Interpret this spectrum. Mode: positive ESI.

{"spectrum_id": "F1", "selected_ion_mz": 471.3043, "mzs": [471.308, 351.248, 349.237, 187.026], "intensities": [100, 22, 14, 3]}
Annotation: Tentative composition C24H48KO6+. This ion alone may not settle the call. tR 209 s.
Assigned peaks: 471.308 precursor; 351.248 C23H36K+ (loss of CH12O6)

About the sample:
Organism: Mus musculus
Genotype: db/+ heterozygote
Time: 36 weeks of age
Method: QTOF positive mode
Material: sciatic nerve
Treatment: high-fat diet (54% kcal lard)
Strain: BL6 (C57BL/6J)
Project: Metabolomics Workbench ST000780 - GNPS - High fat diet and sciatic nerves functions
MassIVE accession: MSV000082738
